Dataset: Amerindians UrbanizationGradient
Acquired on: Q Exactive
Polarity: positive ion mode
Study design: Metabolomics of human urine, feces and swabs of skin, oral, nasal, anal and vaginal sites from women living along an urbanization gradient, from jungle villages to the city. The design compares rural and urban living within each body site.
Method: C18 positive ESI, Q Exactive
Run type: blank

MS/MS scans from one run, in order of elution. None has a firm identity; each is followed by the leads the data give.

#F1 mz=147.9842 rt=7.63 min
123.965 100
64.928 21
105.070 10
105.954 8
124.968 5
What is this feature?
Likely inorganic or metal-containing ion. Confidence 0.80.

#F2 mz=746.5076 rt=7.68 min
184.074 100
120.966 85
164.009 69 C2H8NNaO4P+
167.980 33
81.070 28 C6H9+
746.508 27 C41H74NNaO7P+ precursor
95.086 27 C7H11+
124.938 23
703.468 23 C39H69NaO7P+ loss of C2H5N
67.055 20 C5H7+
69.070 17 C5H9+
93.070 16 C7H9+
279.268 15 C19H35O+
604.542 15
79.055 15 C6H7+
57.070 14 C4H9+
145.998 13 C2H6NNaO3P+
121.101 13 C9H13+
463.223 13 C23H37NaO6P+
605.485 12
83.086 12 C6H11+
86.097 11 C5H12N+
69.034 11 C4H5O+
185.990 11
71.086 10 C5H11+
107.086 10 C8H11+
55.055 9 C4H7+
109.101 9 C8H13+
176.993 9 C3H7NaO5P+
605.556 9
97.065 8 C6H9O+
119.086 8 C9H11+
91.054 8 C7H7+
135.117 8 C10H15+
97.101 7 C7H13+
105.070 7 C8H9+
Best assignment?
Ion formula probably C41H74NNaO7P+. Confidence 0.86.

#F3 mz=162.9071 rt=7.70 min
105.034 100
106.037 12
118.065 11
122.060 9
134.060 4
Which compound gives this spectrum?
Unknown.

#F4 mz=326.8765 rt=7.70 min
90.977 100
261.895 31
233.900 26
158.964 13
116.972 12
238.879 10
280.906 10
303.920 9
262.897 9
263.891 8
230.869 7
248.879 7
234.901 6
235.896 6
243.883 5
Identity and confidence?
Likely inorganic or metal-containing ion. Confidence 0.80.

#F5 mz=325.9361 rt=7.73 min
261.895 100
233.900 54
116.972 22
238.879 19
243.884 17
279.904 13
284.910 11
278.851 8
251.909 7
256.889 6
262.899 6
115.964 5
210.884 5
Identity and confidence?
Likely inorganic or metal-containing ion. Confidence 0.80.

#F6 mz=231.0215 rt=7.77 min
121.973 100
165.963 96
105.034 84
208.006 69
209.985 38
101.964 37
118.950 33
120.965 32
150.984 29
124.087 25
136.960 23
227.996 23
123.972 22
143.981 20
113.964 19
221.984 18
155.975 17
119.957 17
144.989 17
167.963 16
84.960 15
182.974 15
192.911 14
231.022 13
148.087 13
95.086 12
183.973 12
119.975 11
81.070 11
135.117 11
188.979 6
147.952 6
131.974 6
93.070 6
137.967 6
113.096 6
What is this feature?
Likely inorganic or metal-containing ion. Confidence 0.80.

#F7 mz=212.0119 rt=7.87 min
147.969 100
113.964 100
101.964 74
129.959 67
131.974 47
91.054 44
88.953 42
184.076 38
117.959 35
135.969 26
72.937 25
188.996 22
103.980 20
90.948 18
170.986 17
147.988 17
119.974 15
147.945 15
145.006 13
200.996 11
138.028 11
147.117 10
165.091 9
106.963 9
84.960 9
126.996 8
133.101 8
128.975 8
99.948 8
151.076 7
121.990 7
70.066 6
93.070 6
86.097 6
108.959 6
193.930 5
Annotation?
Likely inorganic or metal-containing ion. Confidence 0.80.

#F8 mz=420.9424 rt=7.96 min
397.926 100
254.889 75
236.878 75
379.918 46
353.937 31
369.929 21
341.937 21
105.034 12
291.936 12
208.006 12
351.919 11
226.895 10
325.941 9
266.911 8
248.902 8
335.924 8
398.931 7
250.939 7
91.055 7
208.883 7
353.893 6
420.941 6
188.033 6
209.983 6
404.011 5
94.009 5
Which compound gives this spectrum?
Likely inorganic or metal-containing ion. Confidence 0.80.

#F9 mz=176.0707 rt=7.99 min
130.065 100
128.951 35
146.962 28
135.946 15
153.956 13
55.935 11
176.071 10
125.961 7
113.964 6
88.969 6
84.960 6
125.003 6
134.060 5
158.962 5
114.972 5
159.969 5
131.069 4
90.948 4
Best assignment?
[M+H]+ of C10H9NO2, probably Indole-3-acetic acid, O=C(O)Cc1c[nH]c2ccccc12.

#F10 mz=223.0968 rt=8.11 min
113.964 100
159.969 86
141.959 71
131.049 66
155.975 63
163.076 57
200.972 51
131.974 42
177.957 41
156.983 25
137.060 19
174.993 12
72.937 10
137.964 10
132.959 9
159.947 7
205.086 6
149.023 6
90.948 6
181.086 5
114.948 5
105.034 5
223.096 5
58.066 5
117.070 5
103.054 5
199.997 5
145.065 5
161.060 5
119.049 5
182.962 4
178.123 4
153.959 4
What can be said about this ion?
Ion C12H15O4+, likely [M+H]+ of C12H14O4; structure open. Much of the strong signal is not assigned to this ion.

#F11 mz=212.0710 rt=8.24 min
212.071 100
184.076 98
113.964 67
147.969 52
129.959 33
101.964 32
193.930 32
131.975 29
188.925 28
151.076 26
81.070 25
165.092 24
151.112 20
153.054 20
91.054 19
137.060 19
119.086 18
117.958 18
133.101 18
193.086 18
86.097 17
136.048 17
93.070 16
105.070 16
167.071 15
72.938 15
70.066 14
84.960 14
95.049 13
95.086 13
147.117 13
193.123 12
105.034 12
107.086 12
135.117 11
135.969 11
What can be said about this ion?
Mass differences fit CO to 184.076. Small ions: 133.101 C10H13+, 91.054 C7H7+, 70.066 C4H8N+. Possible markers: 91.054 (benzyl or tropylium).

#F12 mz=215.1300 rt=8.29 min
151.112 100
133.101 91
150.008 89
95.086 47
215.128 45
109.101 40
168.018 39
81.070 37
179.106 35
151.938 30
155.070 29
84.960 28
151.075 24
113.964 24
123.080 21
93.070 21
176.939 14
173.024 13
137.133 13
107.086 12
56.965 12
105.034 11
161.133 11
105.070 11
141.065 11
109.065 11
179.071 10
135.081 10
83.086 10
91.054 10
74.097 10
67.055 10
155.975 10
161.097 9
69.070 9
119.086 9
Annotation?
Small ions: 161.133 C12H17+, 151.112 C10H15O+, 137.133 C10H17+, 109.101 C8H13+, 107.086 C8H11+, 95.086 C7H11+, 93.070 C7H9+, 83.086 C6H11+, 81.070 C6H9+, 74.097 C4H12N+, 69.070 C5H9+, 67.055 C5H7+.

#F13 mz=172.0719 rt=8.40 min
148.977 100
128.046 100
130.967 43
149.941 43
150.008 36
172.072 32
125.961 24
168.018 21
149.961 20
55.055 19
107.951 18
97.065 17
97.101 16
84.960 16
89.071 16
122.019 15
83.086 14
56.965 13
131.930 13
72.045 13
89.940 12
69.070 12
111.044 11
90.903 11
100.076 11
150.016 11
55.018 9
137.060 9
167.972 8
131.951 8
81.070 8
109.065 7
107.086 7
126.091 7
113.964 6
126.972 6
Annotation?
Composition C6H10N3O3+; not identified further. Much of the strong signal is not assigned to this ion.

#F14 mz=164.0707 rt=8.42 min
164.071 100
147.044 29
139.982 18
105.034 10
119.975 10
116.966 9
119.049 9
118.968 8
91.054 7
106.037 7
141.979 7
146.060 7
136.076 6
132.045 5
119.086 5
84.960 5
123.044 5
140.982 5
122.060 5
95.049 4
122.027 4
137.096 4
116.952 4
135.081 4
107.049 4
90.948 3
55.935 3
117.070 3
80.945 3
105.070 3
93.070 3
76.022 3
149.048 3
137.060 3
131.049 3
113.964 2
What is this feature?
Ion C9H10NO2+, likely [M+H]+ of C9H9NO2; structure open.

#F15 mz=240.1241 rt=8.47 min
193.101 100
130.050 54 C5H8NO3+ loss of C7H10O
163.075 50 C10H11O2+ loss of C2H7NO2
81.070 39 C6H9+ loss of C6H9NO4
134.097 30 C9H12N+ loss of C3H6O4
223.098 28 C12H15O4+ loss of NH3
194.105 26
119.086 26 C9H11+ loss of C3H7NO4
240.124 25 C12H18NO4+ precursor
205.123 24
105.034 23 C7H5O+ loss of C5H13NO3
137.060 23 C8H9O2+ loss of C4H9NO2
221.153 23
95.086 22 C7H11+ loss of C5H7NO4
181.087 21 C10H13O3+ loss of C2H5NO
133.101 20 C10H13+ loss of C2H5NO4
83.086 14 C6H11+ loss of C6H7NO4
196.055 14
111.081 13 C7H11O+ loss of C5H7NO3
131.049 12 C9H7O+ loss of C3H11NO3
89.060 12 C4H9O2+ loss of C8H9NO2
178.078 12
105.070 11 C8H9+ loss of C4H9NO4
69.070 11 C5H9+ loss of C7H9NO4
217.960 11
107.086 11 C8H11+ loss of C4H7NO4
79.055 11 C6H7+ loss of C6H11NO4
84.045 11 C4H6NO+ loss of C8H12O3
137.096 10 C9H13O+ loss of C3H5NO3
113.964 10
121.101 10 C9H13+ loss of C3H5NO4
217.039 10
57.070 10 C4H9+ loss of C8H9NO4
221.118 10
121.065 10 C8H9O+ loss of C4H9NO3
55.055 9 C4H7+ loss of C8H11NO4
Annotation?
Ion formula probably C12H18NO4+. This ion alone may not settle the call. Confidence 0.84.
